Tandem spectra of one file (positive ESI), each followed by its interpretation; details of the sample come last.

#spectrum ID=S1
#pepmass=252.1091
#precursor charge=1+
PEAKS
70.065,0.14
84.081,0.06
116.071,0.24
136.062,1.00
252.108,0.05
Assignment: Tentatively Deoxyadenosine, Nc1ncnc2c1ncn2C1CC(O)C(CO)O1 or a related isomer (C10H13N5O3, [M+H]+). Class: Purine nucleosides. Eluted at 0.3 min.
Possible structures for C10H13N5O3 [M+H]+ (probability): Deoxyadenosine, Nc1ncnc2c1ncn2C1CC(O)C(CO)O1, p=39%; 5'-deoxyadenosine, CC1OC(n2cnc3c(N)ncnc32)C(O)C1O, p=3%; something else, p=58%
Peak formulas, by exact mass: 70.065 C4H8N+; 84.081 C5H10N+; 116.071 C5H10NO2+; 136.062 C5H6N5+; 252.108 C10H14N5O3+ precursor

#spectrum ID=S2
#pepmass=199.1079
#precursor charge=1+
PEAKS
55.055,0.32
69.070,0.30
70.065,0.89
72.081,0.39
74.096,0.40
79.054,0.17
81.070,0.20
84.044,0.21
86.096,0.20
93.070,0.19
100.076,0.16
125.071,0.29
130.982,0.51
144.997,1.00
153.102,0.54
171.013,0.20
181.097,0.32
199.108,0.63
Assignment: Best ion formula, uncertain: C9H15N2O3+. Eluted at 0.4 min.
Peak formulas, by exact mass: 55.055 C4H7+; 69.070 C5H9+; 70.065 C4H8N+; 72.081 C4H10N+; 74.096 C4H12N+; 79.054 C6H7+; 81.070 C6H9+; 84.044 C4H6NO+; 86.096 C5H12N+; 93.070 C7H9+; 100.076 C5H10NO+; 125.071 C6H9N2O+; 153.102 C8H13N2O+; 181.097 C9H13N2O2+; 199.108 C9H15N2O3+ precursor

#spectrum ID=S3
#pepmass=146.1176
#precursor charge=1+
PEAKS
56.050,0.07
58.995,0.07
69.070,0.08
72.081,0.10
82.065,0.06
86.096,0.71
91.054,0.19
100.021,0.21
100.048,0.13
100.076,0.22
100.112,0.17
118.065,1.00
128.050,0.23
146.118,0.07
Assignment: Ion formula C7H16NO2+; adduct and structure open. Eluted at 0.7 min.

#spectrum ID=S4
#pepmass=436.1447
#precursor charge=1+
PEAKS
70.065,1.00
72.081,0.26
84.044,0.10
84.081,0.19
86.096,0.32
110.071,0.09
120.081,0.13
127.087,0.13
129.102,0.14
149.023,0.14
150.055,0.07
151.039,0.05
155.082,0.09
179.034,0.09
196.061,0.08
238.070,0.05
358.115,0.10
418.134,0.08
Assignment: C17H26NO12+; most likely C17H25NO12 as [M+H]+. No structure assigned. A better scan would help confirm this. Eluted at 2.2 min.
Possible structures for C17H25NO12 [M+H]+ (probability): CC(=O)NC1C(O)CC(O)(C(=O)O)OC1C(OC(C)=O)C(COC(C)=O)OC(C)=O, p=42%; CC(=O)NC1C(OC(C)=O)CC(O)(C(=O)O)OC1C(OC(C)=O)C(O)COC(C)=O, p=20%; CC(=O)NC1C(OC(C)=O)CC(O)(C(=O)O)OC1C(O)C(COC(C)=O)OC(C)=O, p=5%; something else, p=33%
Peak formulas, by exact mass: 70.065 C4H8N+; 72.081 C4H10N+; 84.044 C4H6NO+; 84.081 C5H10N+; 86.096 C5H12N+; 120.081 C8H10N+; 149.023 C8H5O3+; 150.055 C8H8NO2+; 151.039 C8H7O3+; 179.034 C9H7O4+; 196.061 C9H10NO4+; 238.070 C11H12NO5+; 418.134 C17H24NO11+

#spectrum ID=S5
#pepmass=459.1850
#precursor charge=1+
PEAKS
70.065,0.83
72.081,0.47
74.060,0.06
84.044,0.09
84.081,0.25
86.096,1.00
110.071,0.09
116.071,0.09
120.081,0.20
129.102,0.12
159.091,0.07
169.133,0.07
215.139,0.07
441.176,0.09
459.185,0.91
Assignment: By mass alone: 169.133 C9H17N2O+, 159.091 C10H11N2+, 129.102 C6H13N2O+, 120.081 C8H10N+, 116.071 C5H10NO2+, 110.071 C5H8N3+, 86.096 C5H12N+, 84.081 C5H10N+, 84.044 C4H6NO+, 74.060 C3H8NO+, 72.081 C4H10N+, 70.065 C4H8N+. Commonly read as 120.081 (phenylalanine immonium), 86.096 (leucine or isoleucine immonium), 84.081 (lysine or pipecolate immonium), though other structures fit. No confident formula. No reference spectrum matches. Eluted at 2.4 min.

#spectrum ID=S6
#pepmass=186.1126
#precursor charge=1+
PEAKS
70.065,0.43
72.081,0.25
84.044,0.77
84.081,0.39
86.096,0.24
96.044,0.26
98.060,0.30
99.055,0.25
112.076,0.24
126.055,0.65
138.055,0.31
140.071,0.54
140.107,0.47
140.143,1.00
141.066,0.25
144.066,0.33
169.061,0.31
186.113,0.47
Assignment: Ion formula C9H16NO3+; adduct and structure open. Eluted at 2.4 min.
Peak formulas, by exact mass: 70.065 C4H8N+; 72.081 C4H10N+; 84.044 C4H6NO+; 84.081 C5H10N+; 86.096 C5H12N+; 96.044 C5H6NO+; 98.060 C5H8NO+; 112.076 C6H10NO+; 126.055 C6H8NO2+; 138.055 C7H8NO2+; 140.071 C7H10NO2+; 140.107 C8H14NO+; 144.066 C6H10NO3+; 186.113 C9H16NO3+ precursor

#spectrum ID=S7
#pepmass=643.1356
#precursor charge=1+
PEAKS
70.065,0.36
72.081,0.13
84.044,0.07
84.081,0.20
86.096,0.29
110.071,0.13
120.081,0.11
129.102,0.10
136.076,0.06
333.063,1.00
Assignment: Best ion formula, uncertain: C24H28N8NaO8S2+. This ion alone may not settle the call. Eluted at 2.5 min.
Peak formulas, by exact mass: 70.065 C4H8N+; 72.081 C4H10N+; 84.044 C4H6NO+; 84.081 C5H10N+; 86.096 C5H12N+; 110.071 C5H8N3+; 120.081 C8H10N+; 129.102 C6H13N2O+; 136.076 C8H10NO+

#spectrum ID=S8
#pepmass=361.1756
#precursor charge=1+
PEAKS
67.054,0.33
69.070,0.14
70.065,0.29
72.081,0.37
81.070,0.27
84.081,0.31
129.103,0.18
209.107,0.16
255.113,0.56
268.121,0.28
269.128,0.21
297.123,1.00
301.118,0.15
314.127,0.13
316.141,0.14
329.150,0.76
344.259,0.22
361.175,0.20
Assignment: Best ion formula, uncertain: C19H25N2O5+. Eluted at 2.6 min.
Possible structures for C19H24N2O5 [M+H]+ (probability): CCOC(=O)C(=NO)C1=NC2(CCCC2)Cc2cc(OC)c(OC)cc21, p=8%; COC(=O)CC(=O)C1CCC(c2ncc(C3(C(=O)OC)CC3)cn2)CC1, p=5%; COC(=O)C=C(Nc1cc(C(C)=O)ccc1N1CCCCC1)C(=O)OC, p=5%; something else, p=82%
Peak formulas, by exact mass: 67.054 C5H7+; 69.070 C5H9+; 70.065 C4H8N+; 72.081 C4H10N+; 81.070 C6H9+; 84.081 C5H10N+; 129.103 C6H13N2O+; 209.107 C14H13N2+; 255.113 C15H15N2O2+; 268.121 C16H16N2O2+•; 269.128 C16H17N2O2+; 297.123 C17H17N2O3+; 301.118 C16H17N2O4+; 316.141 C17H20N2O4+•; 329.150 C18H21N2O4+; 361.175 C19H25N2O5+ precursor

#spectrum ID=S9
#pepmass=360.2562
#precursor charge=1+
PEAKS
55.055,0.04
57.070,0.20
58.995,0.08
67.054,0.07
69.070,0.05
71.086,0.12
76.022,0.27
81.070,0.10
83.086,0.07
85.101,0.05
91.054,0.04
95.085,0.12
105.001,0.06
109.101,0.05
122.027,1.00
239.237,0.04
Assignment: Tentatively N-palmitoyl-cysteine, CCCCCCCCCCCCCCCC(=O)NC(CS)C(=O)O or a related isomer (C19H37NO3S, [M+H]+). Class: Carboxylic acids and derivatives. Eluted at 3.2 min.
Possible structures for C19H37NO3S [M+H]+ (probability): N-palmitoyl-cysteine, CCCCCCCCCCCCCCCC(=O)NC(CS)C(=O)O, p=68%; something else, p=32%
Peak formulas, by exact mass: 55.055 C4H7+; 57.070 C4H9+; 58.995 C2H3S+; 67.054 C5H7+; 69.070 C5H9+; 71.086 C5H11+; 76.022 C2H6NS+; 81.070 C6H9+; 83.086 C6H11+; 85.101 C6H13+; 91.054 C7H7+; 95.085 C7H11+; 105.001 C3H5O2S+; 109.101 C8H13+; 122.027 C3H8NO2S+; 239.237 C16H31O+

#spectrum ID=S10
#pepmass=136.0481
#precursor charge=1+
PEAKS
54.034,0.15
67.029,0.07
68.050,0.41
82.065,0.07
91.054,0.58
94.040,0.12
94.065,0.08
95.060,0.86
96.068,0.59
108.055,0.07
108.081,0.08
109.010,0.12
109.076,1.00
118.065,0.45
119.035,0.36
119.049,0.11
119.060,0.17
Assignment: Ion formula C4H7N3NaO+; adduct and structure open. This ion alone may not settle the call. Eluted at 4.0 min.

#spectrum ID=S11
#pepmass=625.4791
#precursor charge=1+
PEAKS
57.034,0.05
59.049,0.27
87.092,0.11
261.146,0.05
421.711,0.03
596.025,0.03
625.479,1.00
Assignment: By mass alone: 87.092 C4H11N2+, 59.049 C3H7O+, 57.034 C3H5O+. No confident formula. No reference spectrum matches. Eluted at 4.2 min.

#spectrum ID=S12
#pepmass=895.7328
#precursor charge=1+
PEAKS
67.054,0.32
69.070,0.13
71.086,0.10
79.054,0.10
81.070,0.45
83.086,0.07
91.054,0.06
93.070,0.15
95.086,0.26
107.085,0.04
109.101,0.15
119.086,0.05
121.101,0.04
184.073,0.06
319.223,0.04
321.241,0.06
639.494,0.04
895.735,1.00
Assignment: Best ion formula, uncertain: C55H100NaO7+. Eluted at 5.0 min.
Peak formulas, by exact mass: 67.054 C5H7+; 69.070 C5H9+; 71.086 C5H11+; 79.054 C6H7+; 81.070 C6H9+; 83.086 C6H11+; 91.054 C7H7+; 93.070 C7H9+; 95.086 C7H11+; 107.085 C8H11+; 109.101 C8H13+; 119.086 C9H11+; 121.101 C9H13+; 184.073 C9H12O4+•; 321.241 C20H33O3+; 639.494 C39H68NaO5+; 895.735 C55H100NaO7+ precursor

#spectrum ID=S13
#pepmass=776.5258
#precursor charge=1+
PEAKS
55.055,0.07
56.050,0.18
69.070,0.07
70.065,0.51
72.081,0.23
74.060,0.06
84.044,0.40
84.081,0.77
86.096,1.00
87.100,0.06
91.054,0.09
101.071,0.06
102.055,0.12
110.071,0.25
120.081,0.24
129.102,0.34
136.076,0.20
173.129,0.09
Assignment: By mass alone: 173.129 C8H17N2O2+, 136.076 C8H10NO+, 129.102 C6H13N2O+, 120.081 C8H10N+, 110.071 C5H8N3+, 102.055 C4H8NO2+, 101.071 C4H9N2O+, 91.054 C7H7+, 86.096 C5H12N+, 84.081 C5H10N+, 84.044 C4H6NO+, 74.060 C3H8NO+, 72.081 C4H10N+, 70.065 C4H8N+, 69.070 C5H9+, 56.050 C3H6N+, 55.055 C4H7+. Commonly read as 136.076 (tyrosine immonium), 120.081 (phenylalanine immonium), 110.071 (histidine immonium), though other structures fit. No confident formula. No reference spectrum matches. Eluted at 6.0 min.

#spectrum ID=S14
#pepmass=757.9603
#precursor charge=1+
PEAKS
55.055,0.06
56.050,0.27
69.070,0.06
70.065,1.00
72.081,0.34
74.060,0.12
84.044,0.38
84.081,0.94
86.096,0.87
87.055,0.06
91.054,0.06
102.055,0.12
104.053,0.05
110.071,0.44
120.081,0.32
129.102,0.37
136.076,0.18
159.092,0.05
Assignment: By mass alone: 136.076 C8H10NO+, 129.102 C6H13N2O+, 120.081 C8H10N+, 110.071 C5H8N3+, 102.055 C4H8NO2+, 91.054 C7H7+, 87.055 C3H7N2O+, 86.096 C5H12N+, 84.081 C5H10N+, 84.044 C4H6NO+, 74.060 C3H8NO+, 72.081 C4H10N+, 70.065 C4H8N+, 69.070 C5H9+, 56.050 C3H6N+, 55.055 C4H7+. Commonly read as 136.076 (tyrosine immonium), 120.081 (phenylalanine immonium), 110.071 (histidine immonium), though other structures fit. No confident formula. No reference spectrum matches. Eluted at 6.0 min.

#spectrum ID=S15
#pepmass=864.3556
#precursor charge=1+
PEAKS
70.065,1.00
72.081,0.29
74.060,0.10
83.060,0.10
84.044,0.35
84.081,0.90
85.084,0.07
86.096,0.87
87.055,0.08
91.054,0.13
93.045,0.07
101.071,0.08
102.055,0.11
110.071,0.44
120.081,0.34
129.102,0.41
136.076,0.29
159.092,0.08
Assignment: By mass alone: 159.092 C10H11N2+, 136.076 C8H10NO+, 129.102 C6H13N2O+, 120.081 C8H10N+, 110.071 C5H8N3+, 102.055 C4H8NO2+, 101.071 C4H9N2O+, 93.045 C5H5N2+, 91.054 C7H7+, 87.055 C3H7N2O+, 86.096 C5H12N+, 84.081 C5H10N+, 84.044 C4H6NO+, 83.060 C4H7N2+, 74.060 C3H8NO+, 72.081 C4H10N+, 70.065 C4H8N+. Commonly read as 136.076 (tyrosine immonium), 120.081 (phenylalanine immonium), 110.071 (histidine immonium), though other structures fit. No confident formula. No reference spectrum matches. Eluted at 6.0 min.

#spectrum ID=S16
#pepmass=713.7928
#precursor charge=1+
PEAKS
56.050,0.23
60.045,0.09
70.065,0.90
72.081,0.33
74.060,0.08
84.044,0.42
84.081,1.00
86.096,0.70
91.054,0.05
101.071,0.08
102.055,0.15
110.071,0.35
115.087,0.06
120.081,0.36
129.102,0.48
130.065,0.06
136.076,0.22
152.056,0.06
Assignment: By mass alone: 136.076 C8H10NO+, 130.065 C9H8N+, 129.102 C6H13N2O+, 120.081 C8H10N+, 115.087 C5H11N2O+, 110.071 C5H8N3+, 102.055 C4H8NO2+, 101.071 C4H9N2O+, 91.054 C7H7+, 86.096 C5H12N+, 84.081 C5H10N+, 84.044 C4H6NO+, 74.060 C3H8NO+, 72.081 C4H10N+, 70.065 C4H8N+, 60.045 C2H6NO+, 56.050 C3H6N+. Commonly read as 136.076 (tyrosine immonium), 120.081 (phenylalanine immonium), 110.071 (histidine immonium), though other structures fit. No confident formula. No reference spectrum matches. Eluted at 6.1 min.

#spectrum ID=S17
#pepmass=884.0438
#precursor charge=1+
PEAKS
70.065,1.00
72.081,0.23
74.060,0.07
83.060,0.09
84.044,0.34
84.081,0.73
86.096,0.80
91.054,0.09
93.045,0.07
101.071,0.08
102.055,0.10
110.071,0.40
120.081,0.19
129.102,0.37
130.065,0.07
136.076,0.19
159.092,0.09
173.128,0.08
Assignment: By mass alone: 173.128 C8H17N2O2+, 159.092 C10H11N2+, 136.076 C8H10NO+, 130.065 C9H8N+, 129.102 C6H13N2O+, 120.081 C8H10N+, 110.071 C5H8N3+, 102.055 C4H8NO2+, 101.071 C4H9N2O+, 93.045 C5H5N2+, 91.054 C7H7+, 86.096 C5H12N+, 84.081 C5H10N+, 84.044 C4H6NO+, 83.060 C4H7N2+, 74.060 C3H8NO+, 72.081 C4H10N+, 70.065 C4H8N+. Commonly read as 136.076 (tyrosine immonium), 120.081 (phenylalanine immonium), 110.071 (histidine immonium), though other structures fit. No confident formula. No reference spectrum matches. Eluted at 6.1 min.

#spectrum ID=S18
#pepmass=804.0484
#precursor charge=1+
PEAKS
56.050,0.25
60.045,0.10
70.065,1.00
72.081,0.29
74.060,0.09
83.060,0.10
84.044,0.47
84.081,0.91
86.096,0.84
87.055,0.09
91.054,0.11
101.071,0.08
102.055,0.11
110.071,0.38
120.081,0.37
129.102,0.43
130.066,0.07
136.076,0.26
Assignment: By mass alone: 136.076 C8H10NO+, 130.066 C9H8N+, 129.102 C6H13N2O+, 120.081 C8H10N+, 110.071 C5H8N3+, 102.055 C4H8NO2+, 101.071 C4H9N2O+, 91.054 C7H7+, 87.055 C3H7N2O+, 86.096 C5H12N+, 84.081 C5H10N+, 84.044 C4H6NO+, 83.060 C4H7N2+, 74.060 C3H8NO+, 72.081 C4H10N+, 70.065 C4H8N+, 60.045 C2H6NO+, 56.050 C3H6N+. Commonly read as 136.076 (tyrosine immonium), 120.081 (phenylalanine immonium), 110.071 (histidine immonium), though other structures fit. No confident formula. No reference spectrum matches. Eluted at 6.1 min.

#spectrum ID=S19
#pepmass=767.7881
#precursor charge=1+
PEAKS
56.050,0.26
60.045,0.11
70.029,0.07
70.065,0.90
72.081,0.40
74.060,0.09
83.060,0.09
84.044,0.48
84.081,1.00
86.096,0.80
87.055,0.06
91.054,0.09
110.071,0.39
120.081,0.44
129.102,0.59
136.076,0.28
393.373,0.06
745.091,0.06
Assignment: By mass alone: 136.076 C8H10NO+, 129.102 C6H13N2O+, 120.081 C8H10N+, 110.071 C5H8N3+, 91.054 C7H7+, 87.055 C3H7N2O+, 86.096 C5H12N+, 84.081 C5H10N+, 84.044 C4H6NO+, 83.060 C4H7N2+, 74.060 C3H8NO+, 72.081 C4H10N+, 70.065 C4H8N+, 70.029 C3H4NO+, 60.045 C2H6NO+, 56.050 C3H6N+. Commonly read as 136.076 (tyrosine immonium), 120.081 (phenylalanine immonium), 110.071 (histidine immonium), though other structures fit. No confident formula. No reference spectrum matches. Eluted at 6.2 min.

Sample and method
Organism or sample type: Mus musculus
MS platform: Q Exactive
Method: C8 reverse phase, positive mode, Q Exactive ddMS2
Treatment: uninfected control
Health: healthy
Material: small intestine tissue
Setting: ileum
Time: 12 days post infection
Distance from anus: 15 cm
Title: Mice GIMap Small-Intestine Positive
